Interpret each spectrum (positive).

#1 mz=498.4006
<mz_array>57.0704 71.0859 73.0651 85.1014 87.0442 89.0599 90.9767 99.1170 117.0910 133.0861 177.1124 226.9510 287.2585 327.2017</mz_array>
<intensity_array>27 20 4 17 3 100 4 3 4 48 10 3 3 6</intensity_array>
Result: Tentatively CCCCCCCCCCCOCCOCCOCCOCCOCCOCCOCCO or a related isomer (C25H52O8, [M+NH4]+). Class: Organooxygen compounds. (p = 0.69). tR 5.5 min.
Possible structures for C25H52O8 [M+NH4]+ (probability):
  0.69 CCCCCCCCCCCOCCOCCOCCOCCOCCOCCOCCO
  0.31 other
Peak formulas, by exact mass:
  57.0704 C4H9+
  71.0859 C5H11+
  73.0651 C4H9O+
  85.1014 C6H13+
  89.0599 C4H9O2+
  133.0861 C6H13O3+
  177.1124 C8H17O4+
  327.2017 C14H31O8+

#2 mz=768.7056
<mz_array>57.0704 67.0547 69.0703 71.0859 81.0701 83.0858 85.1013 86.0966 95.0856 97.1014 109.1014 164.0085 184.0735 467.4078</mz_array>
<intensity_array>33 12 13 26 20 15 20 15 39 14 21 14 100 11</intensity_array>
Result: Fragments with one fitting formula: 109.1014 C8H13+, 97.1014 C7H13+, 95.0856 C7H11+, 86.0966 C5H12N+, 85.1013 C6H13+, 83.0858 C6H11+, 81.0701 C6H9+, 71.0859 C5H11+, 69.0703 C5H9+, 67.0547 C5H7+, 57.0704 C4H9+. No confident formula. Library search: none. tR 6.7 min.

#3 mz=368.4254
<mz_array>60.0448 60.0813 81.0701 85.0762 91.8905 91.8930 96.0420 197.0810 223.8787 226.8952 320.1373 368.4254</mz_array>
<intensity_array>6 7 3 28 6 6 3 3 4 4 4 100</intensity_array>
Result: Fragments with one fitting formula: 85.0762 C4H9N2+, 81.0701 C6H9+, 60.0813 C3H10N+, 60.0448 C2H6NO+. No confident formula. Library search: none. tR 7.2 min.

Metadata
Organism: Homo sapiens
Mass spectrometer: Q Exactive
Material: human milk
